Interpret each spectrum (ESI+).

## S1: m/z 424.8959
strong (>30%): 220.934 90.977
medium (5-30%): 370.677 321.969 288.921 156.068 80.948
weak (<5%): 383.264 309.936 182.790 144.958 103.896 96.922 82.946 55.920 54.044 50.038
Likely inorganic or metal-containing ion. This scan alone may not settle the call. (p = 0.78). RT = 4.4 min

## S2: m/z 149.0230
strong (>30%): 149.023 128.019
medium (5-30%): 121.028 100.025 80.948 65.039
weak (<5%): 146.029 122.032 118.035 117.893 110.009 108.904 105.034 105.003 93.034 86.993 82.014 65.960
Ion formula C8H5O3+; adduct and structure open. RT = 4.4 min

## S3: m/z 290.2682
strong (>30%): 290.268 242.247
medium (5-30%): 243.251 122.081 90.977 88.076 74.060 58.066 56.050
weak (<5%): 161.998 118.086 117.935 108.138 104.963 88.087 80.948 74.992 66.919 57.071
Likely formula C16H35NO3 ([M+H]+, ion C16H36NO3+). Likely class: Organonitrogen compounds. (p = 0.87). RT = 4.4 min.
Structure candidates for C16H35NO3 [M+H]+, most likely first: N,N-bis(2-hydroxyethyl)dodecan-1-amine oxide, CCCCCCCCCCCC[N+]([O-])(CCO)CCO, p=0.49; something else, p=0.51
Fragment ions: 56.050 = C3H6N+; 57.071 = C4H9+; 58.066 = C3H8N+; 74.060 = C3H8NO+; 88.076 = C4H10NO+; 118.086 = C5H12NO2+ (C11H24O lost); 122.081 = C4H12NO3+ (C12H24 lost); 242.247 = C15H32NO+ (CH4O2 lost); 290.268 = precursor

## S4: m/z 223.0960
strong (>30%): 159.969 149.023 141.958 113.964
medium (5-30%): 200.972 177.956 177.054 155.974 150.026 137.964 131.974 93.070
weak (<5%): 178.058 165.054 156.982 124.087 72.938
Diethyl phthalate, CCOC(=O)c1ccccc1C(=O)OCC; C12H14O4, [M+H]+. No standard was run. Much of the strong signal is not assigned to this ion. RT = 4.4 min

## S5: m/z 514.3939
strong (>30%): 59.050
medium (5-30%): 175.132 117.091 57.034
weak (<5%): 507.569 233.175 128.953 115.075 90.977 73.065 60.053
Likely formula C25H52O9 ([M+NH4]+, ion C25H56NO9+). Likely class: Organooxygen compounds. (p = 0.90). RT = 4.4 min.
Structure candidates for C25H52O9 [M+NH4]+, most likely first: COC(C)COC(C)COC(C)COC(C)COC(C)COC(C)COC(C)COC(C)CO, p=0.17; COCC(C)OCC(C)OCC(C)OCC(C)OCC(C)OCC(C)OCC(C)OCC(C)O, p=0.09; something else, p=0.74
Fragment ions: 57.034 = C3H5O+; 59.050 = C3H7O+; 117.091 = C6H13O2+; 175.132 = C9H19O3+

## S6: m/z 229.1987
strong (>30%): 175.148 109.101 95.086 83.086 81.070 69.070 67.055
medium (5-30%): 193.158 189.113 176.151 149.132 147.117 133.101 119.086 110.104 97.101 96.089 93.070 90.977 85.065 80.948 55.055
Ion formula C13H26NO2+; adduct and structure open. The selected precursor is its M+1 isotope peak. (p = 0.98). RT = 4.4 min

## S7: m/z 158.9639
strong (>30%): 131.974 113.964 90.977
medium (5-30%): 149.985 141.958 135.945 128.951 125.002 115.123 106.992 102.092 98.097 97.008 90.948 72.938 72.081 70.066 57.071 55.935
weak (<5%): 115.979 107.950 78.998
Likely inorganic or metal-containing ion. (p = 0.80). RT = 4.4 min

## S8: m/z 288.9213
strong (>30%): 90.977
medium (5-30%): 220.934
Likely inorganic or metal-containing ion. (p = 0.80). RT = 4.5 min

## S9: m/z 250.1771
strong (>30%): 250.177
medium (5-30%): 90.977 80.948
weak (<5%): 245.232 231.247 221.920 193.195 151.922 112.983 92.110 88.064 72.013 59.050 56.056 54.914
Ion formula C13H25NNaO2+; adduct and structure open. This ion alone may not settle the call. RT = 4.5 min

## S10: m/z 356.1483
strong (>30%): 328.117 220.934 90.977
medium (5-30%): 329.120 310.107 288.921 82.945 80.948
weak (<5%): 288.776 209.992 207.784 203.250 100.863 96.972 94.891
Neutral losses: C2H4 to 328.117, C2H6O to 310.107. No confident formula. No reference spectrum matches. RT = 4.5 min

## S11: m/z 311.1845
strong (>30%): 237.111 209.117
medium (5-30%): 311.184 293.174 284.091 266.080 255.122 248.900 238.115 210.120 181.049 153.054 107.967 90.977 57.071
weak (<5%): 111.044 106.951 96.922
Likely formula C17H26O5 ([M+H]+, ion C17H27O5+). (p = 0.80). RT = 4.5 min.
Fragment ions: 57.071 = C4H9+; 153.054 = C8H9O3+ (C9H18O2 lost); 181.049 = C9H9O4+ (C8H18O lost); 209.117 = C12H17O3+ (C5H10O2 lost); 237.111 = C13H17O4+ (C4H10O lost); 255.122 = C13H19O5+ (C4H8 lost); 293.174 = C17H25O4+ (H2O lost); 311.184 = precursor

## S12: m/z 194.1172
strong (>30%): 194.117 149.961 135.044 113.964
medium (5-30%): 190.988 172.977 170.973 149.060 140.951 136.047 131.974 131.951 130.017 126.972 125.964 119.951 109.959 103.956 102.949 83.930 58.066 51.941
Ion formula C11H16NO2+; adduct and structure open. This scan alone may not settle the call. Much of the strong signal is not assigned to this ion. RT = 4.5 min

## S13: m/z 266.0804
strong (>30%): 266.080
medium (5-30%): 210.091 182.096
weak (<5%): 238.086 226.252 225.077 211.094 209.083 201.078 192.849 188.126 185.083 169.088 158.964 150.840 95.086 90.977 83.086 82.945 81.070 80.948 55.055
Best ion formula, uncertain: C16H12NO3+. (p = 0.61). RT = 4.6 min.
Fragment ions: 182.096 = C13H12N+ (C3O3 lost); 209.083 = C14H11NO+•; 210.091 = C14H12NO+ (C2O2 lost); 238.086 = C15H12NO2+ (CO lost); 266.080 = precursor

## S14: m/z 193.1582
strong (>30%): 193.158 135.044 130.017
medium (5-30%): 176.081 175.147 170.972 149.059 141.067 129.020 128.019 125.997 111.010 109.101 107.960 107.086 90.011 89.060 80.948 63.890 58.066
Best ion formula, uncertain: C13H21O+. Possibly formed in the source. Much of the strong signal is not assigned to this ion. RT = 4.6 min

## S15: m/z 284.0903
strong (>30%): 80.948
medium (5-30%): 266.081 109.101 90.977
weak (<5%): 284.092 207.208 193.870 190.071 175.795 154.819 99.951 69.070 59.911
Neutral losses: H2O to 266.081. By mass alone: 109.101 C8H13+. No confident formula. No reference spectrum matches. RT = 4.6 min

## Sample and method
MS platform: Q Exactive
Run type: pooled QC
Title: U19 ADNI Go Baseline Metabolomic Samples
Tags: plasma
